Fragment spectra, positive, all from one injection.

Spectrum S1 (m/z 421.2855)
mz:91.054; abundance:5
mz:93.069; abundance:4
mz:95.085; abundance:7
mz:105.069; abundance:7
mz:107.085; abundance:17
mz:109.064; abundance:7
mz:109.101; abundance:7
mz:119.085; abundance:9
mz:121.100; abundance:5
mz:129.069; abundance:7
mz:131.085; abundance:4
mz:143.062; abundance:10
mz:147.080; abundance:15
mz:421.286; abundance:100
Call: Candidate ion formulas, none certain: C25H42O3P+ 0.39. Fragments with one fitting formula: 131.085 C10H11+, 129.069 C10H9+, 121.100 C9H13+, 119.085 C9H11+, 109.101 C8H13+, 107.085 C8H11+, 105.069 C8H9+, 95.085 C7H11+, 93.069 C7H9+, 91.054 C7H7+. Retention time: 10.5 min.

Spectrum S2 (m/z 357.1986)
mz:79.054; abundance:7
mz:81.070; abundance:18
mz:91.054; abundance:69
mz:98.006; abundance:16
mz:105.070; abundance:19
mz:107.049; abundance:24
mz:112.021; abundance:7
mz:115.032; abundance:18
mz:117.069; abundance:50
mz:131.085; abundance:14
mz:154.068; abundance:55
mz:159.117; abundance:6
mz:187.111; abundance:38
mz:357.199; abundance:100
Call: Candidate ion formulas, none certain: C21H29N2OS+ 0.64. Top candidate: [M+H]+ of C21H28N2OS. Assuming C21H29N2OS+: fragment formulas: 187.111 C13H15O+, 159.117 C12H15+, 154.068 C8H12NS+, 131.085 C10H11+, 117.069 C9H9+, 115.032 C4H7N2S+, 112.021 C5H6NS+, 107.049 C7H7O+, 105.070 C8H9+, 98.006 C4H4NS+, 91.054 C7H7+, 81.070 C6H9+, 79.054 C6H7+. Retention time: 10.5 min.

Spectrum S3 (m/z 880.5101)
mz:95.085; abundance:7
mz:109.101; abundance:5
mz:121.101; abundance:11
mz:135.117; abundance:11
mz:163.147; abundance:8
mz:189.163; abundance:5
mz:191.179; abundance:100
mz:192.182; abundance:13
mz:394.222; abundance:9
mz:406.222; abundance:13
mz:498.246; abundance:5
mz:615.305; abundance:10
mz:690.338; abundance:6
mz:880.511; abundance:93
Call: Fragments with one fitting formula: 163.147 C12H19+, 135.117 C10H15+, 121.101 C9H13+, 95.085 C7H11+. Retention time: 10.2 min.

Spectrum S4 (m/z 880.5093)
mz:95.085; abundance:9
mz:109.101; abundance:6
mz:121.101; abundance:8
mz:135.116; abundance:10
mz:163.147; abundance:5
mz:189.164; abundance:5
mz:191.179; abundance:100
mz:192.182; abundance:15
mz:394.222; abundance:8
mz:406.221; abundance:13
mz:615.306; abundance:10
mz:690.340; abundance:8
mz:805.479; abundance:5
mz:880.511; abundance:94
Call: Fragments with one fitting formula: 163.147 C12H19+, 135.116 C10H15+, 121.101 C9H13+, 109.101 C8H13+, 95.085 C7H11+. Retention time: 10.2 min.

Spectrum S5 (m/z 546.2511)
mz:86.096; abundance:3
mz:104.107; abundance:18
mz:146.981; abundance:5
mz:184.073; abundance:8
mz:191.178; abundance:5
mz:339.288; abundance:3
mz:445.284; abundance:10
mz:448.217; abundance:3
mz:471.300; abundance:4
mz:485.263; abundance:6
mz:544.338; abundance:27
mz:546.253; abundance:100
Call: Fragments with one fitting formula: 104.107 C5H14NO+, 86.096 C5H12N+. Retention time: 10.3 min.

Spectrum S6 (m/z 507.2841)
mz:86.096; abundance:3
mz:104.107; abundance:6; annotation:C5H14NO+
mz:119.085; abundance:5; annotation:C9H11+
mz:135.116; abundance:3
mz:148.074; abundance:3
mz:149.131; abundance:4
mz:150.067; abundance:3
mz:160.075; abundance:100; annotation:C10H10NO+
mz:161.078; abundance:11
mz:168.078; abundance:11; annotation:C9H12O3+•
mz:184.073; abundance:21; annotation:C9H12O4+•
mz:317.112; abundance:3
mz:505.271; abundance:6
mz:507.285; abundance:72; annotation:C30H39N2O5+ precursor
Call: Ion formula probably C30H39N2O5+. Confidence 0.51. Retention time: 10.4 min.

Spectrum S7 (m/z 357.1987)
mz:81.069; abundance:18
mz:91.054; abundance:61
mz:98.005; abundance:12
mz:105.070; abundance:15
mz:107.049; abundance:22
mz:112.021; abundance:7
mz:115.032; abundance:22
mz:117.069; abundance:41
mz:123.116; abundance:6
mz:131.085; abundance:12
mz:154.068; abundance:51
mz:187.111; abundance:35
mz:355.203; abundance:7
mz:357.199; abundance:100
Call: Candidate ion formulas, none certain: C21H29N2OS+ 0.67. Top candidate: [M+H]+ of C21H28N2OS. Assuming C21H29N2OS+: main product ions: 187.111 C13H15O+, 154.068 C8H12NS+, 131.085 C10H11+, 123.116 C9H15+, 117.069 C9H9+, 115.032 C4H7N2S+, 112.021 C5H6NS+, 107.049 C7H7O+, 105.070 C8H9+, 98.005 C4H4NS+, 91.054 C7H7+, 81.069 C6H9+. Retention time: 10.5 min.

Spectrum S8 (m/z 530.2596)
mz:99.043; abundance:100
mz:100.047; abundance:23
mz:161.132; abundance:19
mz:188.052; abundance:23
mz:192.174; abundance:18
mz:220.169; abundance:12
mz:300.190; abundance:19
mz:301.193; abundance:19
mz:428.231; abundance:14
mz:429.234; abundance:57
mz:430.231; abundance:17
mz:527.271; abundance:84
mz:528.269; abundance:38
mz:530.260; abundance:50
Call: Fragments with one fitting formula: 161.132 C12H17+. Retention time: 10.1 min.

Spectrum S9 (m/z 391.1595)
mz:91.054; abundance:53; annotation:C7H7+
mz:98.005; abundance:30; annotation:C4H4NS+
mz:105.070; abundance:12; annotation:C8H9+
mz:109.101; abundance:15; annotation:C8H13+
mz:115.032; abundance:66; annotation:C4H7N2S+
mz:123.117; abundance:15; annotation:C9H15+
mz:129.069; abundance:32; annotation:C10H9+
mz:131.085; abundance:13; annotation:C10H11+
mz:143.085; abundance:24; annotation:C11H11+
mz:157.100; abundance:14; annotation:C12H13+
mz:191.179; abundance:16; annotation:C14H23+
mz:213.163; abundance:15; annotation:C16H21+
mz:355.183; abundance:10; annotation:C21H27N2OS+ (loss of HCl)
mz:391.160; abundance:100; annotation:C21H28ClN2OS+ precursor
Call: Likely formula C21H27ClN2OS ([M+H]+, ion C21H28ClN2OS+). Confidence 0.73. Retention time: 10.1 min.

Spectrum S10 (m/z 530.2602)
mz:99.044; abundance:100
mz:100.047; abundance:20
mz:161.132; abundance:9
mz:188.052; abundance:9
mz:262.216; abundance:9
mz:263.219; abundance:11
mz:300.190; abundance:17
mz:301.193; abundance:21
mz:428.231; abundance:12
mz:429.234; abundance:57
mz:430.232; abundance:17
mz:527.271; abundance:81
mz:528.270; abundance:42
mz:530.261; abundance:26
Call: Fragments with one fitting formula: 161.132 C12H17+. Retention time: 10.1 min.

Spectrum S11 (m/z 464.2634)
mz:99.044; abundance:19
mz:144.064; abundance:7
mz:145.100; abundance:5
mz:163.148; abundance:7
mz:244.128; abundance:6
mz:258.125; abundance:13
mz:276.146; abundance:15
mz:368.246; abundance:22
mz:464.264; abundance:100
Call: Fragments with one fitting formula: 163.148 C12H19+, 145.100 C11H13+. Retention time: 10.1 min.

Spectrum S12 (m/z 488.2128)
mz:70.065; abundance:13; annotation:C4H8N+
mz:86.005; abundance:11; annotation:C3H4NS+
mz:113.059; abundance:5; annotation:C6H9O2+
mz:120.080; abundance:29; annotation:C8H10N+
mz:123.116; abundance:4
mz:155.063; abundance:100; annotation:C7H11N2S+
mz:156.065; abundance:7
mz:157.059; abundance:3
mz:189.126; abundance:4
mz:191.179; abundance:3
mz:274.143; abundance:6
mz:299.102; abundance:4
mz:486.245; abundance:3
mz:488.214; abundance:5; annotation:C26H35ClN3O2S+ precursor
Call: Likely formula C26H34ClN3O2S ([M+H]+, ion C26H35ClN3O2S+). Class: Carboxylic acids and derivatives. Confidence 0.75. Retention time: 10.4 min.

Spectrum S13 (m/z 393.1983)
mz:91.054; abundance:52; annotation:C7H7+
mz:92.057; abundance:4
mz:98.005; abundance:4; annotation:C4H4NS+
mz:105.069; abundance:13; annotation:C8H9+
mz:115.032; abundance:11; annotation:C4H7N2S+
mz:120.081; abundance:3
mz:129.069; abundance:7; annotation:C10H9+
mz:143.085; abundance:4; annotation:C11H11+
mz:188.052; abundance:100; annotation:C11H10NS+
mz:189.055; abundance:11
mz:190.049; abundance:4
mz:205.079; abundance:21; annotation:C11H13N2S+
mz:391.161; abundance:13
mz:393.199; abundance:79; annotation:C24H29N2OS+ precursor
Call: Ion formula probably C24H29N2OS+. Confidence 0.68. Retention time: 10.3 min.

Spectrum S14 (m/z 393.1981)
mz:91.054; abundance:48; annotation:C7H7+
mz:92.057; abundance:3
mz:105.070; abundance:11; annotation:C8H9+
mz:115.032; abundance:5; annotation:C4H7N2S+
mz:119.085; abundance:3
mz:120.081; abundance:4
mz:129.069; abundance:4; annotation:C10H9+
mz:173.029; abundance:3
mz:188.052; abundance:100; annotation:C11H10NS+
mz:189.055; abundance:12
mz:190.048; abundance:4
mz:205.079; abundance:22; annotation:C11H13N2S+
mz:391.160; abundance:7
mz:393.199; abundance:83; annotation:C24H29N2OS+ precursor
Call: Ion formula probably C24H29N2OS+. Confidence 0.68. Retention time: 10.3 min.

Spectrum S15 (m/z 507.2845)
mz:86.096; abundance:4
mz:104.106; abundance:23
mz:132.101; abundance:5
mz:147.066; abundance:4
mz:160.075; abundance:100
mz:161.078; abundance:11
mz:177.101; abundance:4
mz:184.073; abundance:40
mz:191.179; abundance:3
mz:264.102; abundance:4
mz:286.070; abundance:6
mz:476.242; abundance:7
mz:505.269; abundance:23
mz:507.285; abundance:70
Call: Fragments with one fitting formula: 132.101 C6H14NO2+, 104.106 C5H14NO+. Retention time: 10.2 min.

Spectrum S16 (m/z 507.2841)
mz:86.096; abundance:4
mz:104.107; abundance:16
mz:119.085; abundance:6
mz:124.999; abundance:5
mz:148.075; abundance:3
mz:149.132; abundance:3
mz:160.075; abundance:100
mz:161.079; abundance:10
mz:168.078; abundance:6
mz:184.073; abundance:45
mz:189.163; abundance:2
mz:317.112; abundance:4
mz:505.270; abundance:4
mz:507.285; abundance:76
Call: Fragments with one fitting formula: 119.085 C9H11+, 104.107 C5H14NO+. Retention time: 10.5 min.

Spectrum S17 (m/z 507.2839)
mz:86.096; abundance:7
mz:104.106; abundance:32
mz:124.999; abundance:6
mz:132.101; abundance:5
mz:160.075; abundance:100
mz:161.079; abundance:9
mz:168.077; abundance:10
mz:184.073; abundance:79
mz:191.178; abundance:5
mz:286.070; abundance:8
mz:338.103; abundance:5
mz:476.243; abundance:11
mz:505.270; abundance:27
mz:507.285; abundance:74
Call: Neutral losses: CH5N to 476.243. Fragments with one fitting formula: 104.106 C5H14NO+, 86.096 C5H12N+. Retention time: 10.2 min.

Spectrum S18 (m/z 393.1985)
mz:91.054; abundance:59; annotation:C7H7+
mz:98.005; abundance:10; annotation:C4H4NS+
mz:105.069; abundance:13; annotation:C8H9+
mz:109.101; abundance:5; annotation:C8H13+
mz:115.032; abundance:21; annotation:C4H7N2S+
mz:119.085; abundance:5; annotation:C9H11+
mz:123.117; abundance:5; annotation:C9H15+
mz:129.069; abundance:15; annotation:C10H9+
mz:143.085; abundance:8; annotation:C11H11+
mz:188.052; abundance:100; annotation:C11H10NS+
mz:189.055; abundance:12
mz:205.079; abundance:21; annotation:C11H13N2S+
mz:391.160; abundance:30
mz:393.199; abundance:75; annotation:C24H29N2OS+ precursor
Call: Ion formula probably C24H29N2OS+. Confidence 0.68. Retention time: 10.2 min.

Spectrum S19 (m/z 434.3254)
mz:95.085; abundance:9; annotation:C7H11+
mz:107.085; abundance:8; annotation:C8H11+
mz:109.100; abundance:5; annotation:C8H13+
mz:119.085; abundance:9; annotation:C9H11+
mz:121.101; abundance:9; annotation:C9H13+
mz:123.116; abundance:8; annotation:C9H15+
mz:135.117; abundance:8; annotation:C10H15+
mz:163.148; abundance:9; annotation:C12H19+
mz:189.163; abundance:7; annotation:C14H21+
mz:370.200; abundance:5
mz:378.300; abundance:11; annotation:C23H40NO3+ (loss of C3H4O)
mz:402.226; abundance:15
mz:416.243; abundance:6
mz:434.326; abundance:100; annotation:C26H44NO4+ precursor
Call: Ion formula probably C26H44NO4+. Confidence 0.56. Retention time: 10.5 min.

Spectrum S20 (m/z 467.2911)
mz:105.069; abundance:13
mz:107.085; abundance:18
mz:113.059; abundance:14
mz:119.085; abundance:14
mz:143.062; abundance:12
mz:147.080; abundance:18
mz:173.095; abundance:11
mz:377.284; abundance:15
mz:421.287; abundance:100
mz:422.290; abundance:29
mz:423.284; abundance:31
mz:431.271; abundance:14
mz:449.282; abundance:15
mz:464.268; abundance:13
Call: Neutral losses: 2 H2O to 431.271, CH2O2 to 421.287. Fragments with one fitting formula: 119.085 C9H11+, 107.085 C8H11+, 105.069 C8H9+. Retention time: 10.6 min.

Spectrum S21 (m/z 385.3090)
mz:91.054; abundance:6; annotation:C7H7+
mz:93.070; abundance:8; annotation:C7H9+
mz:95.085; abundance:9; annotation:C7H11+
mz:107.085; abundance:14; annotation:C8H11+
mz:109.100; abundance:7; annotation:C8H13+
mz:119.085; abundance:8; annotation:C9H11+
mz:135.116; abundance:5; annotation:C10H15+
mz:383.342; abundance:38
mz:385.310; abundance:100; annotation:C26H41O2+ precursor
Call: Ion formula probably C26H41O2+. Confidence 0.58. Retention time: 10.5 min.

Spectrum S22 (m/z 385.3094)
mz:81.069; abundance:6; annotation:C6H9+
mz:91.054; abundance:7; annotation:C7H7+
mz:93.070; abundance:8; annotation:C7H9+
mz:95.085; abundance:8; annotation:C7H11+
mz:105.069; abundance:5; annotation:C8H9+
mz:107.085; abundance:13; annotation:C8H11+
mz:109.101; abundance:7; annotation:C8H13+
mz:119.085; abundance:5; annotation:C9H11+
mz:121.100; abundance:9; annotation:C9H13+
mz:135.117; abundance:5; annotation:C10H15+
mz:147.080; abundance:5; annotation:C10H11O+
mz:383.341; abundance:25
mz:385.309; abundance:100; annotation:C26H41O2+ precursor
Call: Ion formula probably C26H41O2+. Confidence 0.58. Retention time: 10.6 min.

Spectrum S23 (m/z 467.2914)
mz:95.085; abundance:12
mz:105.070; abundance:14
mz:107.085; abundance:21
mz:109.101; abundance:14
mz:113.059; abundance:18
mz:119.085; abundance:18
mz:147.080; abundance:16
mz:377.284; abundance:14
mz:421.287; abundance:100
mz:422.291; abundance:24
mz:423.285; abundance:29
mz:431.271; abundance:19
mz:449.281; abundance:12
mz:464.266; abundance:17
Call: Neutral losses: H2O to 449.281, 2 H2O to 431.271, CH2O2 to 421.287. Fragments with one fitting formula: 119.085 C9H11+, 109.101 C8H13+, 107.085 C8H11+, 105.070 C8H9+, 95.085 C7H11+. Retention time: 10.6 min.

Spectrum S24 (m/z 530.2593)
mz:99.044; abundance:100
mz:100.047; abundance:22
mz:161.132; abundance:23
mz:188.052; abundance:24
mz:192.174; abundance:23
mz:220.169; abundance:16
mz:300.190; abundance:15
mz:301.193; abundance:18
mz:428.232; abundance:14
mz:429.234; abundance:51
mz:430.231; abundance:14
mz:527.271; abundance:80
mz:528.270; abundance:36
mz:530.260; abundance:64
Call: Fragments with one fitting formula: 161.132 C12H17+. Retention time: 10.2 min.

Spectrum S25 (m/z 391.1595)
mz:91.054; abundance:47; annotation:C7H7+
mz:98.005; abundance:31; annotation:C4H4NS+
mz:105.069; abundance:11; annotation:C8H9+
mz:109.101; abundance:14; annotation:C8H13+
mz:115.032; abundance:68; annotation:C4H7N2S+
mz:123.116; abundance:13; annotation:C9H15+
mz:129.070; abundance:35; annotation:C10H9+
mz:131.085; abundance:10; annotation:C10H11+
mz:143.085; abundance:23; annotation:C11H11+
mz:157.101; abundance:15; annotation:C12H13+
mz:171.116; abundance:7; annotation:C13H15+
mz:213.163; abundance:12; annotation:C16H21+
mz:355.184; abundance:13; annotation:C21H27N2OS+ (loss of HCl)
mz:391.160; abundance:100; annotation:C21H28ClN2OS+ precursor
Call: Likely formula C21H27ClN2OS ([M+H]+, ion C21H28ClN2OS+). Confidence 0.73. Retention time: 10.1 min.

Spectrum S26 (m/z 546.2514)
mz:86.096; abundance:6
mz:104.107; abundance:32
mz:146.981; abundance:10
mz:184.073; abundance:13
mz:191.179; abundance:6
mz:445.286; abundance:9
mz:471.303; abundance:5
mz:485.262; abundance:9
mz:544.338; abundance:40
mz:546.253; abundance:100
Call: Fragments with one fitting formula: 104.107 C5H14NO+, 86.096 C5H12N+. Retention time: 10.4 min.

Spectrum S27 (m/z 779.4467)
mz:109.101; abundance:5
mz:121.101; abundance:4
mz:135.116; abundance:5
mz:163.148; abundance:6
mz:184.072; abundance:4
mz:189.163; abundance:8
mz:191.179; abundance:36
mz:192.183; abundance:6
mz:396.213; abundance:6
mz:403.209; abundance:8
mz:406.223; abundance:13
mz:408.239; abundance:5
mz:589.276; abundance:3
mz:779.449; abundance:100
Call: Fragments with one fitting formula: 163.148 C12H19+, 135.116 C10H15+, 121.101 C9H13+, 109.101 C8H13+. Retention time: 10.0 min.

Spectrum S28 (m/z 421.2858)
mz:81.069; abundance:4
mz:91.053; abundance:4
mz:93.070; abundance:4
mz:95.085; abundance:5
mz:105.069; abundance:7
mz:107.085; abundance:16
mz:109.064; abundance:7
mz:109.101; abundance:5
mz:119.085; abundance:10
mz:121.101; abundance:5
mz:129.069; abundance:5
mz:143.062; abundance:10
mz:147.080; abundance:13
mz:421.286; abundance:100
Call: Candidate ion formulas, none certain: C25H42O3P+ 0.37. Fragments with one fitting formula: 129.069 C10H9+, 121.101 C9H13+, 119.085 C9H11+, 109.101 C8H13+, 109.064 C7H9O+, 107.085 C8H11+, 105.069 C8H9+, 95.085 C7H11+, 93.070 C7H9+, 91.053 C7H7+, 81.069 C6H9+. Retention time: 10.5 min.

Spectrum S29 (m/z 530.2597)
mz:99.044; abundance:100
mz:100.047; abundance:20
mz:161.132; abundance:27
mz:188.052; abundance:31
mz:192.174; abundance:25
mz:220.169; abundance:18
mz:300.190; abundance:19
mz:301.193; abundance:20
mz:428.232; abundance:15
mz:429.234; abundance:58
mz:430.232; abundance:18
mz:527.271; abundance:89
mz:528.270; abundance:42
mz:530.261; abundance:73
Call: Fragments with one fitting formula: 161.132 C12H17+. Retention time: 10.2 min.

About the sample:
Source: Dendrilla (sponge)
Study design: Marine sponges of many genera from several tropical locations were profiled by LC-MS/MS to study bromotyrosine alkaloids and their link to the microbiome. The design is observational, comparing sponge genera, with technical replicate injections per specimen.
Sample: method: C18 reversed phase, positive ESI, Bruker ImpactII Qq-TOF; extract: dichloromethane-methanol (1:1); setting: Solomon Islands; material: frozen sponge tissue
Project: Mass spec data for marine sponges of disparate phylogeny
